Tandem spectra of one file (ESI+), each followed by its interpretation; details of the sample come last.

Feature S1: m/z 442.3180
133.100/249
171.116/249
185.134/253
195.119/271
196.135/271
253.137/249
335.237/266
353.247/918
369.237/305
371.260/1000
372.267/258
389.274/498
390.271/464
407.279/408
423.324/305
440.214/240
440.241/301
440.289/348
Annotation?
Best ion formula, uncertain: C24H44NO6+. Observed at 262 s.

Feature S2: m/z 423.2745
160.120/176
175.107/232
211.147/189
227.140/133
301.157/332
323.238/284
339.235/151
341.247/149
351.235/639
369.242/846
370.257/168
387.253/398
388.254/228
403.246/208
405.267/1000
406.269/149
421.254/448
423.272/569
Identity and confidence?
Ion formula C24H39O6+; adduct and structure open. A better scan would help confirm this. Observed at 245 s.

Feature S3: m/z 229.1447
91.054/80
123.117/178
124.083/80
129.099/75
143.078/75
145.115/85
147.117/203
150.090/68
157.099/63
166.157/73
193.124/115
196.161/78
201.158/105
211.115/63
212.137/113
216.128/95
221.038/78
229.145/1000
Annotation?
Ion formula C12H21O4+; adduct and structure open. A better scan would help confirm this. Observed at 259 s.

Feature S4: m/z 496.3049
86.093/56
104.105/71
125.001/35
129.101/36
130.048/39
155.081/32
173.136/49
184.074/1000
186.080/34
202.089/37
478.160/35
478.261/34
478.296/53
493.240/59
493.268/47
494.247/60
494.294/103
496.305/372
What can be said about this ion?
C23H47NO8P+; most likely C23H46NO8P as [M+H]+. No structure assigned. Likely class: Glycerophospholipids. (p = 0.86). Observed at 244 s.
Peaks:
184.074: C5H15NO4P+
478.296: C23H45NO7P+ loss of H2O
496.305: C23H47NO8P+ (precursor)

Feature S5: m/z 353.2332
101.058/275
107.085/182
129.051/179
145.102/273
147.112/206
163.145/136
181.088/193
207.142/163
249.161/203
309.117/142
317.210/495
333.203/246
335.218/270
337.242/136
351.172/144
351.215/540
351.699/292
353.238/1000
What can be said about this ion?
Mass differences fit 2 H2O to 317.210. Low-mass fragments fit 147.112 C6H15N2O2+, 145.102 C11H13+. Observed at 256 s.

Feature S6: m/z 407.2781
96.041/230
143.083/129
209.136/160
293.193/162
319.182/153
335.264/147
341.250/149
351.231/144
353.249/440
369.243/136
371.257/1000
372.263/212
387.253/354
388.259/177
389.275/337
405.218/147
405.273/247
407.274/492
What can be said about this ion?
Mass differences fit 2 H2O to 371.257. Ranked ion formulas (unconfirmed): C24H39O5+ 0.14. Observed at 259 s.

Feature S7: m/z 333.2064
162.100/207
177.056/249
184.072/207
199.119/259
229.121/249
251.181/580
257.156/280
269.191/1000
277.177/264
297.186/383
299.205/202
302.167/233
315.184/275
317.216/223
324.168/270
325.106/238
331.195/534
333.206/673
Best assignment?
C20H29O4+; most likely C20H28O4 as [M+H]+. No structure assigned. Much of the strong signal is not assigned to this ion. Observed at 256 s.

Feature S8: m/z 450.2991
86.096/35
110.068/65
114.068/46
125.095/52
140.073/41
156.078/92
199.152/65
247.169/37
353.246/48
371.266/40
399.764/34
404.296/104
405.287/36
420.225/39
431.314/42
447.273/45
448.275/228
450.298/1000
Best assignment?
Best ion formula, uncertain: C24H40N3O5+. A better scan would help confirm this. Observed at 258 s.

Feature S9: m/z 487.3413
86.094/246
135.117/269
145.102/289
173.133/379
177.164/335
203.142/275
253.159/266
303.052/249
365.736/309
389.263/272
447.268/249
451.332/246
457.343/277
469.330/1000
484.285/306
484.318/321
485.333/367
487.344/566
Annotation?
Best ion formula, uncertain: C30H47O5+. Observed at 263 s.

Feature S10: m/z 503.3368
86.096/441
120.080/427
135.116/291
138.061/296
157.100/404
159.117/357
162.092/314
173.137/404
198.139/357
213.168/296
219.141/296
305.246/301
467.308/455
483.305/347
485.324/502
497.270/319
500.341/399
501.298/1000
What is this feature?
Mass differences fit H2O to 485.324. Low-mass fragments fit 159.117 C12H15+, 135.116 C10H15+, 86.096 C5H12N+. Observed at 257 s.

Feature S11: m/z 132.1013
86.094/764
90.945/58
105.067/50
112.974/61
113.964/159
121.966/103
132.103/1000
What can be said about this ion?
Best ion formula, uncertain: C6H14NO2+. A better scan would help confirm this. Observed at 254 s.

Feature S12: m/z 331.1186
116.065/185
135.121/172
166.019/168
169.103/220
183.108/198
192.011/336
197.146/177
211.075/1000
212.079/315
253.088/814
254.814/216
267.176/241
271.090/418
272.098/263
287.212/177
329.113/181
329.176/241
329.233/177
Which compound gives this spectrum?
Best ion formula, uncertain: C18H19O6+. Much of the strong signal is not assigned to this ion. Observed at 246 s.

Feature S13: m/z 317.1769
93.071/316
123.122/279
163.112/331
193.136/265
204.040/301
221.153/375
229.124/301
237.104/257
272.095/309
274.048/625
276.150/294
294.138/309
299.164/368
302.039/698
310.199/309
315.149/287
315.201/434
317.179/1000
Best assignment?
Best ion formula, uncertain: C19H25O4+. A better scan would help confirm this. Observed at 243 s.

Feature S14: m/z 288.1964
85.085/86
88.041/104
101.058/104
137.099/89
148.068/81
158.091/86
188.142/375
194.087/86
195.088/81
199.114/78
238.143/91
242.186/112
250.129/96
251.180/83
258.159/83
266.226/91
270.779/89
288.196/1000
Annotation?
Best ion formula, uncertain: C18H26NO2+. Observed at 242 s.

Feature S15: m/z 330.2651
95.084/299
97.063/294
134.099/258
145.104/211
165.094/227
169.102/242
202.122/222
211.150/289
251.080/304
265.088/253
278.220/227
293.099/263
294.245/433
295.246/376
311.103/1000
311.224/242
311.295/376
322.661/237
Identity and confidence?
Best ion formula, uncertain: C18H36NO4+. Much of the strong signal is not assigned to this ion. Observed at 241 s.

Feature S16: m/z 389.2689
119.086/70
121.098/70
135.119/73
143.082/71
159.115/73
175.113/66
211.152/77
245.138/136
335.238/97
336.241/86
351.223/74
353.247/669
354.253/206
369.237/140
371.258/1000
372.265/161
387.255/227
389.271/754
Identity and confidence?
C24H37O4+; most likely C24H36O4 as [M+H]+. No structure assigned. (p = 0.78). Observed at 259 s.
Peaks:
119.086: C9H11+
159.115: C12H15+
175.113: C12H15O+
335.238: C24H31O+ loss of 3 H2O
353.247: C24H33O2+ loss of 2 H2O
371.258: C24H35O3+ loss of H2O
389.271: C24H37O4+ (precursor)
Structure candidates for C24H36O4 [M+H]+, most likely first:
3,12-Diketocholanic acid, CC(CCC(=O)O)C1CCC2C3CCC4CC(=O)CCC4(C)C3CC(=O)C12C, p=9%
3beta-Hydroxy-11-oxo-5beta-chol-8-en-24-oic Acid, CC(CCC(=O)O)C1CCC2C3=C(C(=O)CC21C)C1(C)CCC(O)CC1CC3, p=7%
7alpha-hydroxy-3-oxochol-4-en-24-oate, CC(CCC(=O)O)C1CCC2C3C(O)CC4=CC(=O)CCC4(C)C3CCC12C, p=3%
none of these, p=81%

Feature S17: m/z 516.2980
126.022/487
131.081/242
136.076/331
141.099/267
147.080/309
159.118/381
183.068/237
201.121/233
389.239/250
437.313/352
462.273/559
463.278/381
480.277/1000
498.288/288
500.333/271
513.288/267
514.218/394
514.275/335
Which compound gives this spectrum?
Mass differences fit H2O to 498.288, 2 H2O to 480.277. Low-mass fragments fit 136.076 C8H10NO+. Observed at 241 s.

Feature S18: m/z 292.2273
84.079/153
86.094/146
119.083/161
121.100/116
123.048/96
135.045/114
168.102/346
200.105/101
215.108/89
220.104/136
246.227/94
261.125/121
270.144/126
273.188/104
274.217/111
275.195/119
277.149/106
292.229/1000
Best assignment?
Ion formula C18H30NO2+; adduct and structure open. Observed at 255 s.

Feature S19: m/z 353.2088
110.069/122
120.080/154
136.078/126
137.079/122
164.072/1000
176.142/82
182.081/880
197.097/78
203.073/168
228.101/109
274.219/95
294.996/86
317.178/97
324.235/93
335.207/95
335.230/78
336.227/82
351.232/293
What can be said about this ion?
Best ion formula, uncertain: C18H29N2O5+. (p = 0.56). Observed at 235 s.
Peaks:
120.080: C8H10N+
164.072: C9H10NO2+
176.142: C12H18N+
182.081: C9H12NO3+

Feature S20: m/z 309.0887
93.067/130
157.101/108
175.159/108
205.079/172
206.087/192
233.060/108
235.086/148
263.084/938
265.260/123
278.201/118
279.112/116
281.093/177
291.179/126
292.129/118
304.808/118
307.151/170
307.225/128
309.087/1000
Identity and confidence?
Best ion formula, uncertain: C17H13N2O4+. Observed at 243 s.

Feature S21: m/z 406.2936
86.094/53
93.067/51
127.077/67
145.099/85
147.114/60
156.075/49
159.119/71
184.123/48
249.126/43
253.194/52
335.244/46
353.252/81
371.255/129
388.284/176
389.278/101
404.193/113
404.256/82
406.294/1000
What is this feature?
Ion formula C24H40NO4+; adduct and structure open. A better scan would help confirm this. Observed at 248 s.

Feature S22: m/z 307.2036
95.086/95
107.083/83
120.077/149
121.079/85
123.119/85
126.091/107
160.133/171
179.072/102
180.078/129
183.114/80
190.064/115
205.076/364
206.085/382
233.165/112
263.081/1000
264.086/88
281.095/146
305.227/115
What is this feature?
Best ion formula, uncertain: C17H27N2O3+. A better scan would help confirm this. Much of the strong signal is not assigned to this ion. Observed at 236 s.

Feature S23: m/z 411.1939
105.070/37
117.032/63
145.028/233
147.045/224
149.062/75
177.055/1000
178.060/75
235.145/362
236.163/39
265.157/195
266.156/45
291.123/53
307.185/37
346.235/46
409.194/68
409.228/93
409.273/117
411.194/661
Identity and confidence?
Tentatively COc1cc(C=CC(=O)NCCCCNC(=O)C=Cc2ccc(O)cc2)ccc1O (C23H26N2O5, [M+H]+). Likely class: Cinnamic acids and derivatives. (p = 0.70). Observed at 234 s.
Peaks:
117.032: C8H5O+
145.028: C9H5O2+
177.055: C10H9O3+
235.145: C13H19N2O2+
265.157: C19H21O+
291.123: C16H19O5+
411.194: C23H27N2O5+ (precursor)
Structure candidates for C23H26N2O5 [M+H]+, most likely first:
COc1cc(C=CC(=O)NCCCCNC(=O)C=Cc2ccc(O)cc2)ccc1O, p=70%
Coumaroyl feruloylputrescine, COc1cc(C=CC(=O)N(CCCCN)C(=O)C=Cc2ccc(O)cc2)ccc1O, p=4%
none of these, p=26%

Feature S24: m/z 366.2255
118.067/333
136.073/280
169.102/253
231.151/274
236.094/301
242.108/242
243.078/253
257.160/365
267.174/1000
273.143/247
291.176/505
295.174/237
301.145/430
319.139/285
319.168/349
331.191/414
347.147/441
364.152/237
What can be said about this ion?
Ion formula C20H32NO5+; adduct and structure open. A better scan would help confirm this. Much of the strong signal is not assigned to this ion. Observed at 245 s.

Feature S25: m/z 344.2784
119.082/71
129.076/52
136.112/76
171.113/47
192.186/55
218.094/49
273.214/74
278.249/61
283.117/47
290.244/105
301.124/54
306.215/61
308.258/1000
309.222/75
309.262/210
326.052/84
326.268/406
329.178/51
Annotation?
Best ion formula, uncertain: C19H38NO4+. (p = 0.72). Observed at 248 s.
Peaks:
136.112: C9H14N+
278.249: C18H32NO+ loss of CH6O3
308.258: C19H34NO2+ loss of 2 H2O
326.268: C19H36NO3+ loss of H2O

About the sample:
Organism or sample type: Mus musculus
Instrument: maXis
Preparation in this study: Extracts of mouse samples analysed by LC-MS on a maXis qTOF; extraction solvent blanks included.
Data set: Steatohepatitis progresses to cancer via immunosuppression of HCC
